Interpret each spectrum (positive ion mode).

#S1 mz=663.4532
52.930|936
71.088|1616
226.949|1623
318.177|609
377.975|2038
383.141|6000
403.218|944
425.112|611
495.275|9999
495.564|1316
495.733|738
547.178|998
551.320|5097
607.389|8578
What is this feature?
Precursor loses C4H8 to 607.389. Fragment formulas: 607.389 C38H56O4P+, 383.141 C22H24O4P+. Best ion formula, uncertain: C42H64O4P+. Much of the strong signal is not assigned to this ion. Eluted at 741 s.

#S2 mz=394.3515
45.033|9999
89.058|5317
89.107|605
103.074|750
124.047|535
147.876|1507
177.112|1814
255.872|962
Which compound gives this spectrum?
Small ions: 89.107 C4H13N2+, 45.033 C2H5O+. Formula: undetermined. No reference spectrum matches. Eluted at 741 s.

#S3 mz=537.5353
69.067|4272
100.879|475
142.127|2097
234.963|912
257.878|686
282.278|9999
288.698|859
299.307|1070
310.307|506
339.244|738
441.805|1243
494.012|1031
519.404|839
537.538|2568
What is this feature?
Fragment formulas: 299.307 C18H39N2O+, 282.278 C18H36NO+. Best ion formula, uncertain: C34H69N2O2+. Estimated probability 0.87. Eluted at 747 s.
Candidates for C34H68N2O2 [M+H]+, with the chance of each: N-[2-(hexadecanoylamino)ethyl]hexadecanamide, CCCCCCCCCCCCCCCC(=O)NCCNC(=O)CCCCCCCCCCCCCCC 0.38; 2-hexyl-N-[2-(2-hexyldecanoylamino)ethyl]decanamide, CCCCCCCCC(CCCCCC)C(=O)NCCNC(=O)C(CCCCCC)CCCCCCCC 0.09; 2-[2-(hexadecanoylamino)ethyl]hexadecanamide, CCCCCCCCCCCCCCCC(=O)NCCC(CCCCCCCCCCCCCC)C(N)=O 0.04; not listed 0.49

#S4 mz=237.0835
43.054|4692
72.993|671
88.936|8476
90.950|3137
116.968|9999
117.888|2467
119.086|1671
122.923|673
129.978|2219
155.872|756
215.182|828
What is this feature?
Small ions: 72.993 C2HO3+, 43.054 C3H7+. Formula: undetermined. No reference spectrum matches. Eluted at 752 s.

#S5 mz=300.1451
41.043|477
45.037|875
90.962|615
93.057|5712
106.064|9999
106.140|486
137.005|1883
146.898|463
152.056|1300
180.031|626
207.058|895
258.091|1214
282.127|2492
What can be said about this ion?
Small ions: 106.064 C7H8N+. Formula candidates: C14H22NO6+ (30% of fragment height). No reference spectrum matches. Eluted at 753 s.

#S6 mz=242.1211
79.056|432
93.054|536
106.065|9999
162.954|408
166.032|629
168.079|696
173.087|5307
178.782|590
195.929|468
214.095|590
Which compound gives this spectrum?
C12H20NO2S+; most likely C12H19NO2S as [M+H]+. No structure assigned. Estimated probability 0.70. Eluted at 743 s.

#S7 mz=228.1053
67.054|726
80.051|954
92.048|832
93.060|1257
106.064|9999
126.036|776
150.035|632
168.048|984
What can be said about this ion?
C11H18NO2S+; most likely C11H17NO2S as [M+H]+. No structure assigned. A better scan would help confirm this. Estimated probability 0.70. Eluted at 746 s.
Candidates for C11H17NO2S [M+H]+, with the chance of each: N-(2-propan-2-ylsulfonylethyl)aniline, CC(C)S(=O)(=O)CCNc1ccccc1 0.11; not listed 0.89

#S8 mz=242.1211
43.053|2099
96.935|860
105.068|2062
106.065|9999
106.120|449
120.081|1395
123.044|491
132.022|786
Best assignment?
Best ion formula, uncertain: C12H20NO2S+. A better scan would help confirm this. Estimated probability 0.69. Eluted at 752 s.

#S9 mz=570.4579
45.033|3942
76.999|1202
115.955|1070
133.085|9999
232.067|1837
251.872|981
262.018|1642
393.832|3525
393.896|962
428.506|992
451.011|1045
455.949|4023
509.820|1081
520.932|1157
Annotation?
Small ions: 45.033 C2H5O+. Formula: undetermined. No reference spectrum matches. Eluted at 750 s.

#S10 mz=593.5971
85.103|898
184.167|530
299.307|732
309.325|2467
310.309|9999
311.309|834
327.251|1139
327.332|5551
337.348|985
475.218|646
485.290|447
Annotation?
The ion is C38H77N2O2+. A better scan would help confirm this. Estimated probability 0.92. Eluted at 738 s.
Candidates for C38H76N2O2 [M+H]+, with the chance of each: CCCCCCCCCCCCCCCCCC(=O)NCCNC(=O)CCCCCCCCCCCCCCCCC 0.31; CC(C)CCCCCCCCCCCCCCC(=O)NCCNC(=O)CCCCCCCCCCCCCCC(C)C 0.11; not listed 0.58

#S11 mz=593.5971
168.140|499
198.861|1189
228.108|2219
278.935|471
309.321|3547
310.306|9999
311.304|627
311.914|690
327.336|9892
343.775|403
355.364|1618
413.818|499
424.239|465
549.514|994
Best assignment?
The ion is C38H77N2O2+. A better scan would help confirm this. Much of the strong signal is not assigned to this ion. Eluted at 746 s.

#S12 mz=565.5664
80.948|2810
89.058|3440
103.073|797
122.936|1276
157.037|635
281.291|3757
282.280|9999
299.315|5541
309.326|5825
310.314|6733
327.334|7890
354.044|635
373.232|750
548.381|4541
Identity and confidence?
Best ion formula, uncertain: C36H73N2O2+. Eluted at 741 s.

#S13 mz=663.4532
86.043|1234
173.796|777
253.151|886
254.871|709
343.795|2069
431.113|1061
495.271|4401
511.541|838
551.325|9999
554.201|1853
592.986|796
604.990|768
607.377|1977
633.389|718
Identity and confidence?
[M+H]+ of C42H63O4P; probably Tris(2,4-di-tert-butylphenyl)phosphate, CC(C)(C)c1ccc(OP(=O)(Oc2ccc(C(C)(C)C)cc2C(C)(C)C)Oc2ccc(C(C)(C)C)cc2C(C)(C)C)c(C(C)(C)C)c1 or a near isomer. Eluted at 749 s.

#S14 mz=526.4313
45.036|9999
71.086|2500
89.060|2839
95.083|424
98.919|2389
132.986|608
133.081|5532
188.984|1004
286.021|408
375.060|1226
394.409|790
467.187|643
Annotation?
Best ion formula, uncertain: C27H60NO8+. A better scan would help confirm this. Much of the strong signal is not assigned to this ion. Eluted at 743 s.

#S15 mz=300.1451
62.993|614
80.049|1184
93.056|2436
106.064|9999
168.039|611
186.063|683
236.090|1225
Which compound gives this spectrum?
Small ions: 106.064 C7H8N+, 80.049 C5H6N+. Formula candidates: C14H22NO6+ (31% of fragment height). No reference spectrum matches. Eluted at 744 s.

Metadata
Sample origin: Mus musculus
Preparation in this study: Plasma lipidomics by CSH column LC-QTOF (Agilent 6530B), positive mode, MS/MS of pooled samples.
Material: plasma
Strain: NOD
Method: CSH lipidomics, positive mode, MS/MS, Agilent 6530B QTOF
Health: non-diabetic
Dataset: Metabolomics Workbench ST000075 - GNPS - Combined Metabolomics and Lipidomics of Type 1 Diabetes (QTOF)
